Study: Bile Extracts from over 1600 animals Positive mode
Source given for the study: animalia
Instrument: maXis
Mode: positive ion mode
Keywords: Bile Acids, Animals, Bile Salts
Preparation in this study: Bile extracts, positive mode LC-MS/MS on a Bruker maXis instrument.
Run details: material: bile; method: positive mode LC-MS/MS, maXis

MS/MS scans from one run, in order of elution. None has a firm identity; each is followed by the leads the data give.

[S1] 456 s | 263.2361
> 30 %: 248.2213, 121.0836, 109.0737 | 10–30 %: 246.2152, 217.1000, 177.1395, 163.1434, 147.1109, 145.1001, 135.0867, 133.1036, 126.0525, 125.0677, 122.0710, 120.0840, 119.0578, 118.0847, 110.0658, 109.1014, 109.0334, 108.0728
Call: Low-mass fragments fit 109.1014 C8H13+.

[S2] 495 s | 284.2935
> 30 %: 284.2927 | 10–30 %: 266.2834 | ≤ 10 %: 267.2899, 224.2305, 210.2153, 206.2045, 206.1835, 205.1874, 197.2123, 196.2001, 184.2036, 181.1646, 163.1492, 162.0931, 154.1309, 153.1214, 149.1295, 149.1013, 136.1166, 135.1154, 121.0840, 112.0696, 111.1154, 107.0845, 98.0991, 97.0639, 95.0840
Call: Ion C18H38NO+, likely [M+H]+ of C18H37NO; structure open. Confidence 0.90.
Peak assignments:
95.0840: C7H11+
97.0639: C6H9O+
107.0845: C8H11+
111.1154: C8H15+
135.1154: C10H15+
184.2036: C12H26N+
266.2834: C18H36N+ (loss of H2O)
284.2927: C18H38NO+ precursor

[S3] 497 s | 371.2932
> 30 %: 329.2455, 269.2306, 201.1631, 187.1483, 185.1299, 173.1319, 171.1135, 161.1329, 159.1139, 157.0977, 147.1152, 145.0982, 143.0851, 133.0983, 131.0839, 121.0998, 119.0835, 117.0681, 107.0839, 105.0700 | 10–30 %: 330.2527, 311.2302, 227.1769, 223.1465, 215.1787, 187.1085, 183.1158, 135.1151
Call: Composition C25H39O2+; not identified further. Confidence 0.99.
Peak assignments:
105.0700: C8H9+
107.0839: C8H11+
117.0681: C9H9+
119.0835: C9H11+
121.0998: C9H13+
131.0839: C10H11+
135.1151: C10H15+
143.0851: C11H11+
147.1152: C11H15+
161.1329: C12H17+
173.1319: C13H17+
183.1158: C14H15+
185.1299: C14H17+
187.1483: C14H19+
201.1631: C15H21+
215.1787: C16H23+
227.1769: C17H23+
329.2455: C22H33O2+ (loss of C3H6)

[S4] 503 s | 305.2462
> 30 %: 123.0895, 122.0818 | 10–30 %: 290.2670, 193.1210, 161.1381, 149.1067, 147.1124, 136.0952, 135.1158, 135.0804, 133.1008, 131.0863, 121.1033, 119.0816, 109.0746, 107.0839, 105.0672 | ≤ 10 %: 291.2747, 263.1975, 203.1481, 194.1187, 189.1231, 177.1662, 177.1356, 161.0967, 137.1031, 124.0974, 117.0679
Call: Tentative composition C20H33O2+.

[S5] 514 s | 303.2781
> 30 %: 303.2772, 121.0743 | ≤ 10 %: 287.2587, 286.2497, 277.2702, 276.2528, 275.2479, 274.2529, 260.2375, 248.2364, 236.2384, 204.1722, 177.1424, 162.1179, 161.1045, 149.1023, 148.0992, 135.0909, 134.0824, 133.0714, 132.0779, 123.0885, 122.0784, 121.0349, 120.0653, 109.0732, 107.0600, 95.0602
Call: Tentative composition C20H35N2+. Confidence 0.73.
Peak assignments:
121.0743: C7H9N2+
303.2772: C20H35N2+ precursor

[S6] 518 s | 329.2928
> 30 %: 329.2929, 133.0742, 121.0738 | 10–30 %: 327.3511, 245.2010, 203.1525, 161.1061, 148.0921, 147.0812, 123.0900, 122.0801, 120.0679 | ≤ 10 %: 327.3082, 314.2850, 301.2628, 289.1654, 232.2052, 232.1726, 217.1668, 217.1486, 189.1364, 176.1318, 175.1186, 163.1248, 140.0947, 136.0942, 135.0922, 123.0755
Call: Precursor loses C2H4 to 301.2628. Candidate ion formulas, none certain: C22H37N2+, score 0.17.

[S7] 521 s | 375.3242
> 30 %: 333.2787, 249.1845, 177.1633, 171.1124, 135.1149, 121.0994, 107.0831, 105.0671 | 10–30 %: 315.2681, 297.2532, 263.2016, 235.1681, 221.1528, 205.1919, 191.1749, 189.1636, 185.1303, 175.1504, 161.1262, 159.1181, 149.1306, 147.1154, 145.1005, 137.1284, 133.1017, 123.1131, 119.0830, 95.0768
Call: Tentative composition C25H43O2+. Confidence 0.90.
Peak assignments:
121.0994: C9H13+
133.1017: C10H13+
135.1149: C10H15+
145.1005: C11H13+
147.1154: C11H15+
149.1306: C11H17+
177.1633: C13H21+
185.1303: C14H17+
189.1636: C14H21+
205.1919: C15H25+
221.1528: C14H21O2+
235.1681: C15H23O2+
249.1845: C16H25O2+
263.2016: C17H27O2+
297.2532: C22H33+ (loss of C3H10O2)
315.2681: C22H35O+ (loss of C3H8O)
333.2787: C22H37O2+ (loss of C3H6)

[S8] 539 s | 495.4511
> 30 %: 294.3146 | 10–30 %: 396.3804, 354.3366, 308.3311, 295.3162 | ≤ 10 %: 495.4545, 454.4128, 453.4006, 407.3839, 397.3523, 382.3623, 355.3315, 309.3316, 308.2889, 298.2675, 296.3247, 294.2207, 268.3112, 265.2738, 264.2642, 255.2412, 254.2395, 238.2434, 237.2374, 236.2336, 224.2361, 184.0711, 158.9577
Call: Candidate ion formulas, none certain: C30H59N2O3+, score 0.52. Top candidate: [M+H]+ of C30H58N2O3. If C30H59N2O3+: assigned ions: 453.4006 C27H53N2O3+, 396.3804 C25H50NO2+, 355.3315 C21H43N2O2+, 354.3366 C22H44NO2+, 308.3311 C21H42N+, 294.3146 C20H40N+, 236.2336 C16H30N+.

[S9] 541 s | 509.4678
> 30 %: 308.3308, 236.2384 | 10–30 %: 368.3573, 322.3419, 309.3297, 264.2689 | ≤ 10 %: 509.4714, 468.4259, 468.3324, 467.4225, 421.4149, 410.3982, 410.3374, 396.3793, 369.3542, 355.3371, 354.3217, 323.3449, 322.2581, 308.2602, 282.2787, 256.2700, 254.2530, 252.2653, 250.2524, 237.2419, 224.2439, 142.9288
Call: Candidate ion formulas, none certain: C31H61N2O3+, score 0.23.

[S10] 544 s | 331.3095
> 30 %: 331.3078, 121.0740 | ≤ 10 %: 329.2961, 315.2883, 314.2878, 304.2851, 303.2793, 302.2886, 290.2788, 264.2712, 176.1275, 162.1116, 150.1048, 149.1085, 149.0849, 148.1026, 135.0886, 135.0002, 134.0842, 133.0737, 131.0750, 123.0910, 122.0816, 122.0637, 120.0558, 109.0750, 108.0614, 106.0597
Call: Candidate ion formulas, none certain: C22H39N2+, score 0.41.

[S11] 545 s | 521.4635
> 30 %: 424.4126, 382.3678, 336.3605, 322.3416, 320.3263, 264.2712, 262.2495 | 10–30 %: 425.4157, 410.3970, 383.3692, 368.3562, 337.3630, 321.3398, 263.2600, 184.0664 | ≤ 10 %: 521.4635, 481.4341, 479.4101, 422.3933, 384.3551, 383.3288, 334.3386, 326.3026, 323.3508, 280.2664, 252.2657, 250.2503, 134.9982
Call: Candidate ion formulas, none certain: C32H61N2O3+, score 0.16.

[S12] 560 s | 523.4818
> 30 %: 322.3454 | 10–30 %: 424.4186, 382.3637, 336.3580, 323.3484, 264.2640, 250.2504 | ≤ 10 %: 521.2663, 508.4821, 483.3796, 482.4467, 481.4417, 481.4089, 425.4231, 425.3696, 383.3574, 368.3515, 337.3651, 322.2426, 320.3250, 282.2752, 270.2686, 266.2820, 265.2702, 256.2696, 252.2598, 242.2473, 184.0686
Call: Candidate ion formulas, none certain: C32H63N2O3+, score 0.56. Top candidate: [M+H]+ of C32H62N2O3. If C32H63N2O3+: assigned ions: 383.3574 C23H47N2O2+, 382.3637 C24H48NO2+, 336.3580 C23H46N+, 322.3454 C22H44N+, 250.2504 C17H32N+.

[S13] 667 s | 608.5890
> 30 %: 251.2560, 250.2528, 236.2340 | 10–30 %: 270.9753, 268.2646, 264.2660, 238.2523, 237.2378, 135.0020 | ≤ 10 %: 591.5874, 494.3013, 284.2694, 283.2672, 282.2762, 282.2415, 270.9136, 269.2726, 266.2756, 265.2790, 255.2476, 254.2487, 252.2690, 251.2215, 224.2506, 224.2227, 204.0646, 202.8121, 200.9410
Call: Tentatively the lipid Cer 39:1;O2 (C39H77NO3, [M+H]+). This scan alone may not settle the call. Confidence 0.59.
Peak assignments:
236.2340: C16H30N+
238.2523: C16H32N+
250.2528: C17H32N+
254.2487: C16H32NO+
264.2660: C18H34N+
268.2646: C17H34NO+
282.2415: C17H32NO2+
282.2762: C18H36NO+

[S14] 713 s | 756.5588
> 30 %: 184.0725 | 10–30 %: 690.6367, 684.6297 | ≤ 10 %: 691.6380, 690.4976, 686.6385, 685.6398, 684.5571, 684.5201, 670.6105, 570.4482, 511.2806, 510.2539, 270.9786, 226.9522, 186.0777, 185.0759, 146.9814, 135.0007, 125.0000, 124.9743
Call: Ion C42H79NO8P+, likely [M+H]+ of C42H78NO8P; structure open. Likely class: Glycerophospholipids. This scan alone may not settle the call. Confidence 0.84.
Peak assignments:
184.0725: C5H15NO4P+
